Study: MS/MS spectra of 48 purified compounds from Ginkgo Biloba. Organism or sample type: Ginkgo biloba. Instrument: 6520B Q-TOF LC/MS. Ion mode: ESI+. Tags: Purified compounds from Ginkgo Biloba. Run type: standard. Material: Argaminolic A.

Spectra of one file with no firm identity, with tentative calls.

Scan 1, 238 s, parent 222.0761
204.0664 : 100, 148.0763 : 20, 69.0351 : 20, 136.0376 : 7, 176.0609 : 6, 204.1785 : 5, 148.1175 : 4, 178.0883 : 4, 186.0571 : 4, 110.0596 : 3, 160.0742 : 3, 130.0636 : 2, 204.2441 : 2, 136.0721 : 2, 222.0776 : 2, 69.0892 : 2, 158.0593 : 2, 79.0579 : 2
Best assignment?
C11H12NO4+; most likely C11H11NO4 as [M+H]+. No structure assigned. Likely class: Organonitrogen compounds. A better scan would help confirm this.
Peak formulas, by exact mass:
  222.0776 C11H12NO4+ precursor
  204.0664 C11H10NO3+
  148.0763 C9H10NO+
Candidates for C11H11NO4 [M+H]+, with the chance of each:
  O=C1CCCNc2cc(C(=O)O)ccc2O1 (0.34)
  5-[[(E)-but-2-enoyl]amino]-2-hydroxybenzoic acid, CC=CC(=O)Nc1ccc(O)c(C(=O)O)c1 (0.06)
  2-hydroxy-5-(2-methylprop-2-enoylamino)benzoic acid, C=C(C)C(=O)Nc1ccc(O)c(C(=O)O)c1 (0.03)
  something else (0.57)

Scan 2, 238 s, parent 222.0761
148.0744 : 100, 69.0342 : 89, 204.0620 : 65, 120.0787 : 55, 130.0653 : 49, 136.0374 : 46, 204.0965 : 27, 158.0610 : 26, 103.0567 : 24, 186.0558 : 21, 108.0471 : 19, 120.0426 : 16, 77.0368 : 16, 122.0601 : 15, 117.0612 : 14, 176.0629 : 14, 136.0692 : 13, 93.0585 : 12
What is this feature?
Ion formula C11H12NO4+; adduct and structure open. A better scan would help confirm this.

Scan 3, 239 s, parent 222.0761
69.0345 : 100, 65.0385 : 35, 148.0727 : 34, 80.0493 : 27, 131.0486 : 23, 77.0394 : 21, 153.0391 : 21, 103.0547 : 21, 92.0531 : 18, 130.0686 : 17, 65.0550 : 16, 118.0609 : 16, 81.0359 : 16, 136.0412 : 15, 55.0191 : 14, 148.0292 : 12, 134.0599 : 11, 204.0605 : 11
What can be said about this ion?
Ion formula C11H12NO4+; adduct and structure open.

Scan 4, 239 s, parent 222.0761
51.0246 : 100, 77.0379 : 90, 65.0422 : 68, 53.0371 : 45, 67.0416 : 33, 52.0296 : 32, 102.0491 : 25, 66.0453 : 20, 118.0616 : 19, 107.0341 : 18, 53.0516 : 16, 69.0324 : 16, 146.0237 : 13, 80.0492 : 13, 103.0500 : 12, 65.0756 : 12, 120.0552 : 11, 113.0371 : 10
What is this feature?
Best ion formula, uncertain: C11H12NO4+.

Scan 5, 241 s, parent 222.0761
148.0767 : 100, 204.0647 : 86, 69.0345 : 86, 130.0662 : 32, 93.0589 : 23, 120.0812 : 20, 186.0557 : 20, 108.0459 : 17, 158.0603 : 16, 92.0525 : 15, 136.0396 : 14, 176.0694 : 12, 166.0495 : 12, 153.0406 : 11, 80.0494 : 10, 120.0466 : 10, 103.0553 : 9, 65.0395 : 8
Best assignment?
C11H12NO4+; most likely C11H11NO4 as [M+H]+. No structure assigned.

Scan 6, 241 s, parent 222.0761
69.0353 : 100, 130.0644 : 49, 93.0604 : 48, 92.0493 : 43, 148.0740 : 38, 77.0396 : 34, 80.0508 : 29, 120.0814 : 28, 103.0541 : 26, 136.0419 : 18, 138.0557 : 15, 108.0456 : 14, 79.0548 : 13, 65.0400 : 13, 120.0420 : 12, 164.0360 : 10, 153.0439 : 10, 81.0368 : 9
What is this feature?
Ion formula C11H12NO4+; adduct and structure open. A better scan would help confirm this.

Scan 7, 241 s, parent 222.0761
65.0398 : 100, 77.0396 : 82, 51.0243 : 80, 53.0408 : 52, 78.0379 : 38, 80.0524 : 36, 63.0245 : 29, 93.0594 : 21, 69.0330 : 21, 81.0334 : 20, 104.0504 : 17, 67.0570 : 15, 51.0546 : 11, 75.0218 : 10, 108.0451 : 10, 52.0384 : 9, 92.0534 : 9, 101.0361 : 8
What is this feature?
Best ion formula, uncertain: C11H12NO4+.

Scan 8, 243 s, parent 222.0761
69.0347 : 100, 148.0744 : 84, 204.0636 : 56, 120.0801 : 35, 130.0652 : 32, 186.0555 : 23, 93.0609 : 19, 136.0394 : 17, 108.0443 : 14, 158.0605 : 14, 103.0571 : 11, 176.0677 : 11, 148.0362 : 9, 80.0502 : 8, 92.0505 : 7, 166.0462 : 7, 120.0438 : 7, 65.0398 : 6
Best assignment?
C11H12NO4+; most likely C11H11NO4 as [M+H]+. No structure assigned.

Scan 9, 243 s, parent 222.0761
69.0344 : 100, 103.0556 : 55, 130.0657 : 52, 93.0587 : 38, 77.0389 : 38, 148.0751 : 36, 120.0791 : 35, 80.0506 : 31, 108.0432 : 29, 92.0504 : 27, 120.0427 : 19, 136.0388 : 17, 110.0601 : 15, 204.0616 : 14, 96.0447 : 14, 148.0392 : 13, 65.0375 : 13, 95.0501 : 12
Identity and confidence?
[M+H]+ of C11H11NO4; a weak lead is O=C1CCCNc2cc(C(=O)O)ccc2O1 or something close to it. A better scan would help confirm this.
Peak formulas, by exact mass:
  148.0751 C9H10NO+
  148.0392 C8H6NO2+
  136.0388 C7H6NO2+
  130.0657 C9H8N+
  110.0601 C6H8NO+
  96.0447 C5H6NO+
  95.0501 C6H7O+
  92.0504 C6H6N+
  77.0389 C6H5+
  69.0344 C4H5O+
Candidates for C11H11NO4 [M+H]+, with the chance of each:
  O=C1CCCNc2cc(C(=O)O)ccc2O1 (0.40)
  something else (0.60)

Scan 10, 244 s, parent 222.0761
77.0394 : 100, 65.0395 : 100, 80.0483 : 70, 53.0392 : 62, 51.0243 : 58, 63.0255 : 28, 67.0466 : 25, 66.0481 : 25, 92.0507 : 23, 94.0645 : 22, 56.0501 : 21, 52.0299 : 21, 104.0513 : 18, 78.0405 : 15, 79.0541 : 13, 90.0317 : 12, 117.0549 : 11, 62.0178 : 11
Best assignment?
C11H12NO4+; most likely C11H11NO4 as [M+H]+. No structure assigned.
Peak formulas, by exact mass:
  117.0549 C5H9O3+
  94.0645 C6H8N+
  79.0541 C6H7+
  77.0394 C6H5+
  65.0395 C5H5+
  56.0501 C3H6N+
  53.0392 C4H5+

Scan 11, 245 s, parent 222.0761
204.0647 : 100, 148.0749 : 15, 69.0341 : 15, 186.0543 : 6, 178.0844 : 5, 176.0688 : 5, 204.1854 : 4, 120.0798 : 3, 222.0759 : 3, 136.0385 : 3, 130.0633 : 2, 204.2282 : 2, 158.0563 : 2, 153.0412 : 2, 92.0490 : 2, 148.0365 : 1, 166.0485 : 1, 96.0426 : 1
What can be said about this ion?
C11H12NO4+; most likely C11H11NO4 as [M+H]+. No structure assigned. Likely class: Organonitrogen compounds. A better scan would help confirm this.
Peak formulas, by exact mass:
  222.0759 C11H12NO4+ precursor
  204.0647 C11H10NO3+
  186.0543 C11H8NO2+
  148.0749 C9H10NO+
  69.0341 C4H5O+
Candidates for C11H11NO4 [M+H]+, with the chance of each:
  O=C1CCCNc2cc(C(=O)O)ccc2O1 (0.34)
  5-[[(E)-but-2-enoyl]amino]-2-hydroxybenzoic acid, CC=CC(=O)Nc1ccc(O)c(C(=O)O)c1 (0.06)
  2-hydroxy-5-(2-methylprop-2-enoylamino)benzoic acid, C=C(C)C(=O)Nc1ccc(O)c(C(=O)O)c1 (0.03)
  something else (0.57)

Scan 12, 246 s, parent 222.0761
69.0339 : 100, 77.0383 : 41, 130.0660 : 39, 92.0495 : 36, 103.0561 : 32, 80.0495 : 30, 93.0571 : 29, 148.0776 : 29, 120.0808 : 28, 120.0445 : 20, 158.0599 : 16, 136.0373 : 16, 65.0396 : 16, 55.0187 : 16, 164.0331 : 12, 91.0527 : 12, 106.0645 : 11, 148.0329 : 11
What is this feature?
[M+H]+ of C11H11NO4; a weak lead is O=C1CCCNc2cc(C(=O)O)ccc2O1 or something close to it.
Peak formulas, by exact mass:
  158.0599 C10H8NO+
  130.0660 C9H8N+
  120.0808 C8H10N+
  120.0445 C7H6NO+
  106.0645 C7H8N+
  93.0571 C6H7N+•
  92.0495 C6H6N+
  80.0495 C5H6N+
  77.0383 C6H5+
  69.0339 C4H5O+
  65.0396 C5H5+
  55.0187 C3H3O+
Candidates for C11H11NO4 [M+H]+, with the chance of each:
  O=C1CCCNc2cc(C(=O)O)ccc2O1 (0.17)
  something else (0.83)

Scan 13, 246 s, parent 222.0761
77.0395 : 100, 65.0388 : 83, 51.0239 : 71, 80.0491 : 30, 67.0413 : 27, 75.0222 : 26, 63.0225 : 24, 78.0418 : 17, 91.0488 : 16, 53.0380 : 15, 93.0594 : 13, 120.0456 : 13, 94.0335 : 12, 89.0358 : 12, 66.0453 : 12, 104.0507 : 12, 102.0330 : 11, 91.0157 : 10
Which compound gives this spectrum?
Best ion formula, uncertain: C11H12NO4+.
Peak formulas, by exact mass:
  102.0330 C7H4N+
  80.0491 C5H6N+
  77.0395 C6H5+
  65.0388 C5H5+
  63.0225 C5H3+
  53.0380 C4H5+
  51.0239 C4H3+

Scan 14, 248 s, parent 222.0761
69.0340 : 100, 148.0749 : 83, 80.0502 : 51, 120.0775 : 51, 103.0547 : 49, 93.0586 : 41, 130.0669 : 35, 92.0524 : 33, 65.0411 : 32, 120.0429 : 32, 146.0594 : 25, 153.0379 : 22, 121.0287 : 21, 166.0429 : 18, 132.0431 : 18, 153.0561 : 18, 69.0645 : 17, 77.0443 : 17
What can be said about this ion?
Likely O=C1CCCNc2cc(C(=O)O)ccc2O1 or a close isomer (C11H11NO4, [M+H]+).

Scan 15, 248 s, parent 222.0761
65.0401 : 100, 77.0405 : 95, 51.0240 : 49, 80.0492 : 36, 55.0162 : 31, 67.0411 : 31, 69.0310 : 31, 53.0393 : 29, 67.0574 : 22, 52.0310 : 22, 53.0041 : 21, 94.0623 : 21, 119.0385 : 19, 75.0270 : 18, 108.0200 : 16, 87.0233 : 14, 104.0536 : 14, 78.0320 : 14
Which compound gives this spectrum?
Best ion formula, uncertain: C11H12NO4+. Some main peaks are unassigned, so the spectrum may be mixed.
